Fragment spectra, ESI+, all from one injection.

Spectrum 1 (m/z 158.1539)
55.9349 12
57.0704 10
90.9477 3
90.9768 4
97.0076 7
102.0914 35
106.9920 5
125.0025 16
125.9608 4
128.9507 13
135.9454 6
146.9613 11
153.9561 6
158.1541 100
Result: Likely formula C9H19NO ([M+H]+, ion C9H20NO+). Retention 5.0 min.

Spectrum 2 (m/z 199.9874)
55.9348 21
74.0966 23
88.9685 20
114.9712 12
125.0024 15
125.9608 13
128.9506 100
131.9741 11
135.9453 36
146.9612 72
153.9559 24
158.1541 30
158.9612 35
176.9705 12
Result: Likely inorganic or metal-containing ion. Confidence 0.80. Retention 4.9 min.

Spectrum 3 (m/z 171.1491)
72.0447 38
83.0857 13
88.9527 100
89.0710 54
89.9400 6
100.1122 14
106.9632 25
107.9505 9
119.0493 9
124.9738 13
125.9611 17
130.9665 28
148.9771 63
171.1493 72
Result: Likely formula C9H18N2O ([M+H]+, ion C9H19N2O+). Some main peaks are unassigned, so the spectrum may be mixed. Retention 5.1 min.

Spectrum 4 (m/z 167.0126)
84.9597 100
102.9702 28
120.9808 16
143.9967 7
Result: Likely inorganic or metal-containing ion. Confidence 0.80. Retention 5.2 min.

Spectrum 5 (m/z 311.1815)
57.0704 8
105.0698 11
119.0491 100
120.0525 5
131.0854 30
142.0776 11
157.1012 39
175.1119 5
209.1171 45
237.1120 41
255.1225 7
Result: Fragments with one fitting formula: 157.1012 C12H13+, 131.0854 C10H11+, 105.0698 C8H9+, 57.0704 C4H9+. Retention 5.2 min.

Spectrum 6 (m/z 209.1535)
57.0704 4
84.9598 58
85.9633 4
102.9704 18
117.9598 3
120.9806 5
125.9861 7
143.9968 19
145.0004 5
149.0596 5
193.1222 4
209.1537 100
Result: Ion formula C13H21O2+; adduct and structure open. This ion alone may not settle the call. Retention 5.1 min.

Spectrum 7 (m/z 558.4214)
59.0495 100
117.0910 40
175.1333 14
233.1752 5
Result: Likely PPG (9), CC(O)COC(C)COC(C)COC(C)COC(C)COC(C)COC(C)COC(C)COC(C)CO (C27H56O10, [M+NH4]+). Likely class: Organooxygen compounds. Confidence 0.77. Retention 5.0 min.
Chance of each structure for C27H56O10 [M+NH4]+: PPG (9), CC(O)COC(C)COC(C)COC(C)COC(C)COC(C)COC(C)COC(C)COC(C)CO: 77%; none of these: 23%
Assigned peaks: 233.1752: C12H25O4+; 175.1333: C9H19O3+; 117.0910: C6H13O2+; 59.0495: C3H7O+

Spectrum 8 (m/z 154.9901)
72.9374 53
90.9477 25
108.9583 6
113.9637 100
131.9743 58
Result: Likely inorganic or metal-containing ion. Confidence 0.80. Retention 5.1 min.

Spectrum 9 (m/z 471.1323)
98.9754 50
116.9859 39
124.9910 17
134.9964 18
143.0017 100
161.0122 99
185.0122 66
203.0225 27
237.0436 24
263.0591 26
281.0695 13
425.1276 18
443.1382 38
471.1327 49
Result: Mass differences fit CO to 443.1382, CH2O2 to 425.1276. Ranked ion formulas (unconfirmed): C21H29O8P2+ 0.54. The first would be C21H28O8P2 as [M+H]+. Assuming C21H29O8P2+: fragments: 443.1382 C20H29O7P2+, 425.1276 C20H27O6P2+, 281.0695 C10H19O5P2+, 263.0591 C10H17O4P2+, 237.0436 C8H15O4P2+, 203.0225 C4H13O5P2+, 185.0122 C4H11O4P2+, 161.0122 C2H11O4P2+, 143.0017 C2H9O3P2+, 116.9859 H7O3P2+. Retention 5.1 min.

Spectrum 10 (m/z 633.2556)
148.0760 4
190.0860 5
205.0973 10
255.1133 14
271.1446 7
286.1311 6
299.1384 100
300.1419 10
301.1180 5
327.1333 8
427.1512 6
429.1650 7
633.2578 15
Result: Best ion formula, uncertain: C33H37N4O9+. Confidence 0.66. Retention 5.0 min.
Assigned peaks: 633.2578: C33H37N4O9+ (precursor); 429.1650: C22H25N2O7+; 427.1512: C22H23N2O7+; 327.1333: C18H19N2O4+; 301.1180: C16H17N2O4+; 299.1384: C17H19N2O3+; 271.1446: C16H19N2O2+; 255.1133: C15H15N2O2+; 205.0973: C11H13N2O2+; 190.0860: C11H12NO2+; 148.0760: C9H10NO+

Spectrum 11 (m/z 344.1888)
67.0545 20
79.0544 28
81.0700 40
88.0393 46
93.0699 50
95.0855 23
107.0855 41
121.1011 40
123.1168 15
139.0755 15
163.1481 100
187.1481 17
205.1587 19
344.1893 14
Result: Likely formula C17H29NO4S ([M+H]+, ion C17H30NO4S+). Confidence 0.73. Retention 4.7 min.
Assigned peaks: 344.1893: C17H30NO4S+ (precursor); 205.1587: C14H21O+ (loss of C3H9NO3S); 187.1481: C14H19+ (loss of C3H11NO4S); 163.1481: C12H19+ (loss of C5H11NO4S); 139.0755: C8H11O2+; 123.1168: C9H15+; 121.1011: C9H13+; 107.0855: C8H11+; 95.0855: C7H11+; 93.0699: C7H9+; 88.0393: C3H6NO2+; 81.0700: C6H9+; 79.0544: C6H7+; 67.0545: C5H7+

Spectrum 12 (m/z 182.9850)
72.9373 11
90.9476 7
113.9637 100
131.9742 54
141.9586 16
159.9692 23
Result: Likely inorganic or metal-containing ion. Confidence 0.80. Retention 5.2 min.

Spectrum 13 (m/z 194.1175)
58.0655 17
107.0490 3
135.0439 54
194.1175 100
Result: Tentatively (4-carboxyphenyl)methyl-trimethylazanium, C[N+](C)(C)Cc1ccc(C(=O)O)cc1 (C11H16NO2, [M]+). Confidence 0.58. Retention 5.2 min.
Chance of each structure for C11H16NO2 [M]+: (4-carboxyphenyl)methyl-trimethylazanium, C[N+](C)(C)Cc1ccc(C(=O)O)cc1: 58%; (3-carboxyphenyl)methyl-trimethylazanium, C[N+](C)(C)Cc1cccc(C(=O)O)c1: 6%; none of these: 36%
Assigned peaks: 194.1175: C11H16NO2+ (precursor); 135.0439: C8H7O2+ (loss of C3H9N); 107.0490: C7H7O+ (loss of C4H9NO); 58.0655: C3H8N+ (loss of C8H8O2)

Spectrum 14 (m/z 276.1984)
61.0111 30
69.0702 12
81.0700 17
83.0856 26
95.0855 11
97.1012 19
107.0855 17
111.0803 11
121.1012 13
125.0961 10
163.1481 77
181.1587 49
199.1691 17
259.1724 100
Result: Mass differences fit NH3 to 259.1724. Ranked ion formulas (unconfirmed): C14H30NO2S+ 0.62. The first would be C14H29NO2S as [M+H]+. Assuming C14H30NO2S+: fragment formulas: 259.1724 C14H27O2S+, 199.1691 C12H23O2+, 181.1587 C12H21O+, 163.1481 C12H19+, 125.0961 C8H13O+, 121.1012 C9H13+, 111.0803 C7H11O+, 107.0855 C8H11+, 97.1012 C7H13+, 95.0855 C7H11+, 83.0856 C6H11+, 81.0700 C6H9+, 69.0702 C5H9+, 61.0111 C2H5S+. Retention 4.8 min.

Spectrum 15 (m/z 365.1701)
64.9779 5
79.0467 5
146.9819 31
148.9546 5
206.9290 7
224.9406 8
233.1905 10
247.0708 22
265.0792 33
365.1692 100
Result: Ion formula C14H31NaO7P+; adduct and structure open. A better scan would help confirm this. Retention 4.7 min.

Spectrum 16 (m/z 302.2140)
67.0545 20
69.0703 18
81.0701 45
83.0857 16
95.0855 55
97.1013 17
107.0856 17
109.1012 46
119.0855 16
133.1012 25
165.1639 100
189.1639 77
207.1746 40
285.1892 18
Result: Best ion formula, uncertain: C16H32NO2S+. Confidence 0.81. Retention 5.2 min.
Assigned peaks: 285.1892: C16H29O2S+ (loss of NH3); 207.1746: C14H23O+ (loss of C2H9NOS); 189.1639: C14H21+ (loss of C2H11NO2S); 165.1639: C12H21+ (loss of C4H11NO2S); 133.1012: C10H13+ (loss of C6H19NO2S); 119.0855: C9H11+ (loss of C7H21NO2S); 109.1012: C8H13+ (loss of C8H19NO2S); 107.0856: C8H11+ (loss of C8H21NO2S); 97.1013: C7H13+; 95.0855: C7H11+; 83.0857: C6H11+; 81.0701: C6H9+; 69.0703: C5H9+; 67.0545: C5H7+

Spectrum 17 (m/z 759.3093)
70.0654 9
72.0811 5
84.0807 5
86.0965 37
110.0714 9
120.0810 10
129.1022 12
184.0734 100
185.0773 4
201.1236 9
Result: Fragments with one fitting formula: 129.1022 C6H13N2O+, 120.0810 C8H10N+, 110.0714 C5H8N3+, 86.0965 C5H12N+, 70.0654 C4H8N+. Retention 5.0 min.

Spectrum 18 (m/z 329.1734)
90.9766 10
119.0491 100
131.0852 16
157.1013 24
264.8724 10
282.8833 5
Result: Best ion formula, uncertain: C20H25O4+. Confidence 0.76. Retention 5.2 min.
Assigned peaks: 157.1013: C12H13+ (loss of C8H12O4); 131.0852: C10H11+ (loss of C10H14O4); 119.0491: C8H7O+

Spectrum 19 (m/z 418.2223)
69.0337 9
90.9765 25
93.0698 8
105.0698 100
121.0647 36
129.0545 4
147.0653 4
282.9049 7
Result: Best ion formula, uncertain: C23H32NO6+. Confidence 0.73. Retention 4.9 min.
Chance of each structure for C23H28O6 [M+NH4]+: Cc1ccc(C2OC(C(O)CO)C3OC(c4ccc(C)cc4)OC(C)C3O2)cc1 (in silico): 8%; Cc1ccc(C2COC3COC(c4ccc(C)cc4)OC3C(C(O)CO)O2)cc1: 4%; Cc1ccc(C2OC3COC(c4ccc(C)c(C)c4)OC3C(C(O)CO)O2)cc1: 4%; none of these: 84%
Assigned peaks: 147.0653: C6H11O4+; 129.0545: C6H9O3+; 121.0647: C8H9O+; 105.0698: C8H9+; 93.0698: C7H9+; 69.0337: C4H5O+

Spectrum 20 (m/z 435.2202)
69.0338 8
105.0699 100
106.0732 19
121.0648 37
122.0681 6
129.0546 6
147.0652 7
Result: Fragments with one fitting formula: 147.0652 C6H11O4+, 129.0546 C6H9O3+, 121.0648 C8H9O+, 105.0699 C8H9+, 69.0338 C4H5O+. Retention 5.1 min.

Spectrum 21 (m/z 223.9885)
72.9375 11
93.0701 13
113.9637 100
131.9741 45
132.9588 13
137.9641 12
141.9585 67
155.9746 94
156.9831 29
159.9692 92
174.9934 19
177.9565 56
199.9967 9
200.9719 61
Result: Likely inorganic or metal-containing ion. Confidence 0.80. Retention 4.9 min.

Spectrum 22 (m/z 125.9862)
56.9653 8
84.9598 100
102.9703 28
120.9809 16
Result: Reads as calcium adduct ion (CaC3H4NO2+). Confidence 0.65. Retention 5.0 min.

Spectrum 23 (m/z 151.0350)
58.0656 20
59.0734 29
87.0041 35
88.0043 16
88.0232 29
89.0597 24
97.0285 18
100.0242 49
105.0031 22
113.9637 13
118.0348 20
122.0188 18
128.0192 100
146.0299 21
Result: Reads as magnesium adduct ion (MgC5H7N2O2+). Confidence 0.64. Retention 4.7 min.

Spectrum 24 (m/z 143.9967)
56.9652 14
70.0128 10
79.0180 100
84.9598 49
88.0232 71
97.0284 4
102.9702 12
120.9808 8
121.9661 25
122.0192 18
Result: Likely inorganic or metal-containing ion. A better scan would help confirm this. Confidence 0.78. Retention 4.7 min.

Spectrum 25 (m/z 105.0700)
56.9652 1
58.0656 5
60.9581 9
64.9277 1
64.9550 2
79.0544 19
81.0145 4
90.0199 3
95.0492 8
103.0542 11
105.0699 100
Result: Ion formula C8H9+; adduct and structure open. Retention 5.1 min.

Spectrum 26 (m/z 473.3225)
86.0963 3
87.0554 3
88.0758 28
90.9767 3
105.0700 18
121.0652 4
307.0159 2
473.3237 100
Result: Fragments with one fitting formula: 121.0652 C8H9O+, 105.0700 C8H9+, 88.0758 C4H10NO+, 87.0554 C3H7N2O+, 86.0963 C5H12N+. Ranked ion formulas (unconfirmed): C24H45N2O7+ 0.33. Retention 5.0 min.

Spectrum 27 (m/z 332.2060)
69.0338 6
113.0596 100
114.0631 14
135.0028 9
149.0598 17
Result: Best ion formula, uncertain: C16H30NO6+. Confidence 0.70. Retention 4.9 min.
Chance of each structure for C16H26O6 [M+NH4]+: C=C(C)C(=O)OCCOCCCCOCCOC(=O)C(=C)C: 38%; none of these: 62%
Assigned peaks: 149.0598: C9H9O2+ (loss of C7H21NO4); 113.0596: C6H9O2+; 69.0338: C4H5O+

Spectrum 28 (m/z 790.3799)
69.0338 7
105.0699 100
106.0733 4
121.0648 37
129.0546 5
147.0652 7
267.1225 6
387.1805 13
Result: Likely formula C22H26O6 ([2M+NH4]+, ion C44H56NO12+). This ion alone may not settle the call. Confidence 0.70. Retention 5.1 min.
Assigned peaks: 387.1805: C22H27O6+; 267.1225: C14H19O5+; 147.0652: C6H11O4+; 129.0546: C6H9O3+; 121.0648: C8H9O+; 105.0699: C8H9+; 69.0338: C4H5O+

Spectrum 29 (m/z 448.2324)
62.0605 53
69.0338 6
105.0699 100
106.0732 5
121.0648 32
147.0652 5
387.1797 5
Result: Ranked ion formulas (unconfirmed): C24H34NO7+ 0.88. Assuming C24H34NO7+: fragments: 387.1797 C22H27O6+, 147.0652 C6H11O4+, 121.0648 C8H9O+, 105.0699 C8H9+, 69.0338 C4H5O+. Retention 5.1 min.
